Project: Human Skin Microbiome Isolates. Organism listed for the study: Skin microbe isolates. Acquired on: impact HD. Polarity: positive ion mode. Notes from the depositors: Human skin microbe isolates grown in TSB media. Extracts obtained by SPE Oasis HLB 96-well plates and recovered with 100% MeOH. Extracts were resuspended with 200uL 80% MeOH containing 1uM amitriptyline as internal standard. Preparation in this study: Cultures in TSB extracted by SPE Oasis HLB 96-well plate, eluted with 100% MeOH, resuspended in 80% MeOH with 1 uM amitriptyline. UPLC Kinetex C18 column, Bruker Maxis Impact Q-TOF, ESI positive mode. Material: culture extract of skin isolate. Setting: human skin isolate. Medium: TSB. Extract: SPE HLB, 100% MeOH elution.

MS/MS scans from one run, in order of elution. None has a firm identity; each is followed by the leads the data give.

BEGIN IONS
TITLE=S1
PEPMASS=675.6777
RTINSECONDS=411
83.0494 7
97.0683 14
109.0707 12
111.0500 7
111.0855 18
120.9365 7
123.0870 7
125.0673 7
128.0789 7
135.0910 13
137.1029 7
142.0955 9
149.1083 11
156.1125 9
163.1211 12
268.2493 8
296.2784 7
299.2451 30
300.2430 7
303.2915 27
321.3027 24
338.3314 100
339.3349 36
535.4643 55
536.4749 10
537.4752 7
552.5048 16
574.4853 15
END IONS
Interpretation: Best ion formula, uncertain: C44H87N2O2+. This spectrum alone may not be enough to confirm it.

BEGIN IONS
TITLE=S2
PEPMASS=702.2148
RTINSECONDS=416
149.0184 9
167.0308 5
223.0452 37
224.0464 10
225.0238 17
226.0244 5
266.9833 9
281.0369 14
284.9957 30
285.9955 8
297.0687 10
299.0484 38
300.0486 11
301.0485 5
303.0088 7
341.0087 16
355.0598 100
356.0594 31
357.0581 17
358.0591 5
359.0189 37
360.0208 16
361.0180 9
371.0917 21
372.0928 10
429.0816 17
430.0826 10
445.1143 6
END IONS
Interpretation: Ranked ion formulas (unconfirmed): C32H36N3O15+ (score 0.09, explains 97%).

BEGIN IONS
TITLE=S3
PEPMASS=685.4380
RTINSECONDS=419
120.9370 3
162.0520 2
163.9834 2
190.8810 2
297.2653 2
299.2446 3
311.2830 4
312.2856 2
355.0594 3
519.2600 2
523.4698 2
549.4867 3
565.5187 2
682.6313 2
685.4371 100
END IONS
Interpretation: Ion formula C42H63NaO4P+; adduct and structure open. This ion alone may not settle the call.

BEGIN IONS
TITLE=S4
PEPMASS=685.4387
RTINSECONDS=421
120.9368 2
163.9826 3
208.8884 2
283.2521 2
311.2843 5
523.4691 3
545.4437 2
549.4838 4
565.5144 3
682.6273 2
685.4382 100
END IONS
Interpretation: Best ion formula, uncertain: C42H63NaO4P+. This ion alone may not settle the call.

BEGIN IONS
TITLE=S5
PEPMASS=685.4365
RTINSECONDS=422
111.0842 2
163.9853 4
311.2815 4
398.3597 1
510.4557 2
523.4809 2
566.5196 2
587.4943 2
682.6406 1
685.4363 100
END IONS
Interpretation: Best ion formula, uncertain: C37H67O7P2+. This scan alone may not settle the call.

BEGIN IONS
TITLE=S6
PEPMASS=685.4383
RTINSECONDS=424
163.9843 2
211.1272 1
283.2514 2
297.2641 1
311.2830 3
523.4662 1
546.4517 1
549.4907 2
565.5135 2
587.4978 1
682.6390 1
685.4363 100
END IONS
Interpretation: Best ion formula, uncertain: C37H67O7P2+. This scan alone may not settle the call.

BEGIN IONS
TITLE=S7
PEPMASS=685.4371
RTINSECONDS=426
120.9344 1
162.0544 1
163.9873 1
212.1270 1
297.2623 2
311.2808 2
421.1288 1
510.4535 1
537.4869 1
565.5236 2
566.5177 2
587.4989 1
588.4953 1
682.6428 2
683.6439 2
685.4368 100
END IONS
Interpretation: Best ion formula, uncertain: C37H67O7P2+. This scan alone may not settle the call.

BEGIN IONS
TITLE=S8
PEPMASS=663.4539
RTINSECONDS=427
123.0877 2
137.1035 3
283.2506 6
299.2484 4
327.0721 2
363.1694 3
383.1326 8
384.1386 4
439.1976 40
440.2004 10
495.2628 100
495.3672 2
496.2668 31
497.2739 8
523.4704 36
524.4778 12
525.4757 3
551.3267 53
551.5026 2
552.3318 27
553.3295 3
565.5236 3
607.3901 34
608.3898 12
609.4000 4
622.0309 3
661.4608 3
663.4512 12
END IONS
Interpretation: Ion formula C42H64O4P+; adduct and structure open. This scan alone may not settle the call.

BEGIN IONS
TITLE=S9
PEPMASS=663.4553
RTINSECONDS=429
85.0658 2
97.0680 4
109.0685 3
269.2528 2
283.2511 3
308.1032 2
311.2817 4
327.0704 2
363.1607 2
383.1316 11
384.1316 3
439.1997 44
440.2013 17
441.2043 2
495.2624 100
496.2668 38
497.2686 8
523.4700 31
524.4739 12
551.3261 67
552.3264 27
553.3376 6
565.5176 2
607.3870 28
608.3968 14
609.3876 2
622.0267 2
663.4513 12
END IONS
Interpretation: Ion formula C42H64O4P+; adduct and structure open. This scan alone may not settle the call.

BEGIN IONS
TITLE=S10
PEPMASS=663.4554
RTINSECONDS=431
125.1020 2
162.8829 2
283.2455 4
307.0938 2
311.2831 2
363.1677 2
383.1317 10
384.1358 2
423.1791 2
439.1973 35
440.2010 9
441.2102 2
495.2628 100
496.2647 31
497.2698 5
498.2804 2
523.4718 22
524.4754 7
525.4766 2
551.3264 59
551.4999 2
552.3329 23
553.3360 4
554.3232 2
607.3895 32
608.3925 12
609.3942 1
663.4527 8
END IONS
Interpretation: Ion formula C42H64O4P+; adduct and structure open. This scan alone may not settle the call.

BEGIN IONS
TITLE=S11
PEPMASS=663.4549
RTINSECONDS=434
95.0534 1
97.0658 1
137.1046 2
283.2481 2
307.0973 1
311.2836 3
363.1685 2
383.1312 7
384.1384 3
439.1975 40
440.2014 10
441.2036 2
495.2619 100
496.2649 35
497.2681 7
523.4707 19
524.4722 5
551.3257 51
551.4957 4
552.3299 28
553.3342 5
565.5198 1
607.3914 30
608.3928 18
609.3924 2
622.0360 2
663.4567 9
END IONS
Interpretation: Ion formula C42H64O4P+; adduct and structure open. This scan alone may not settle the call.

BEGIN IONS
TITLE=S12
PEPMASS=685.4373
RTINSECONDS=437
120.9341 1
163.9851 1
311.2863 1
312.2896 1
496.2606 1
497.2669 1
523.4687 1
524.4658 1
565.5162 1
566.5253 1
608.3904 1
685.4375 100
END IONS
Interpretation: Ion formula C42H63NaO4P+; adduct and structure open. This ion alone may not settle the call.

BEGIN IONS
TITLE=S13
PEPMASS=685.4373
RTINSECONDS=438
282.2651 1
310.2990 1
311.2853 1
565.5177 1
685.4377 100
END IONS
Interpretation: Best ion formula, uncertain: C37H67O7P2+. This scan alone may not settle the call.

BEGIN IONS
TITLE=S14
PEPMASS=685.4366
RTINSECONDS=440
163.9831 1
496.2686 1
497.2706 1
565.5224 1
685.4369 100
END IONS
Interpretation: Ion formula C42H63NaO4P+; adduct and structure open. This ion alone may not settle the call.

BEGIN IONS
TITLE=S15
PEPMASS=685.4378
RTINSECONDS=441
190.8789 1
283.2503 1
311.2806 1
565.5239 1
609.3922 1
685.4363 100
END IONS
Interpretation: Best ion formula, uncertain: C37H67O7P2+. This scan alone may not settle the call.

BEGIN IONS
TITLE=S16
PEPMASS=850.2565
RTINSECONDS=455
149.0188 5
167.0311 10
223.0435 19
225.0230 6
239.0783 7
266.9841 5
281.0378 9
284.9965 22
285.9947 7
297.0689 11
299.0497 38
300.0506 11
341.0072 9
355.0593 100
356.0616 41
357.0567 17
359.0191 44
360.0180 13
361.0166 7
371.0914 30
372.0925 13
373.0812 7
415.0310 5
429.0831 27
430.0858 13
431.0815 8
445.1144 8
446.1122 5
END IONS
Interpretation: Best ion formula, uncertain: C42H44NO18+. This ion alone may not settle the call.
Fragment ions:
284.9965 C6H7NO12+•
360.0180 C9H12O15+•
371.0914 C23H15O5+
415.0310 C19H11O11+
429.0831 C21H17O10+
431.0815 C17H19O13+
445.1144 C22H21O10+

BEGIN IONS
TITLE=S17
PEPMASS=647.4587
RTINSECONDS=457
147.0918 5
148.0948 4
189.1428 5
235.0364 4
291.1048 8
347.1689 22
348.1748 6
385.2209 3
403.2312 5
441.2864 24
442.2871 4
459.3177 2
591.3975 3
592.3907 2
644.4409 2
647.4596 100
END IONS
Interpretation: Ion formula C42H64O3P+; adduct and structure open. This scan alone may not settle the call.

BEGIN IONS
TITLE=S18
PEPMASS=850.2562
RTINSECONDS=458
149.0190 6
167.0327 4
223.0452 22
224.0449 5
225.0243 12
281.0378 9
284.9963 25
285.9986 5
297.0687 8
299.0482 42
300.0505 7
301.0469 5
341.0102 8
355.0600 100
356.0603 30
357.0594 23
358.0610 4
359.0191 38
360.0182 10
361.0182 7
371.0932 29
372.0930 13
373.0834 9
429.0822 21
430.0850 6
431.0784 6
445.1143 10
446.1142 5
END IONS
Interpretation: Best ion formula, uncertain: C42H44NO18+. This ion alone may not settle the call.
Fragment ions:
223.0452 C7H11O8+
225.0243 C6H9O9+
284.9963 C6H7NO12+•
356.0603 C14H14NO10+
357.0594 C18H13O8+
360.0182 C9H12O15+•
361.0182 C16H9O10+
372.0930 C15H18NO10+
429.0822 C21H17O10+
445.1143 C22H21O10+
446.1142 C14H24NO15+

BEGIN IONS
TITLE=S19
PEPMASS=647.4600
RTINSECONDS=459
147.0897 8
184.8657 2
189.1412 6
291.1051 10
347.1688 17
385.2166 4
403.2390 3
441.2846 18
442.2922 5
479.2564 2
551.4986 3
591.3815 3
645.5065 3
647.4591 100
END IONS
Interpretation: Ion formula C42H64O3P+; adduct and structure open. This scan alone may not settle the call.
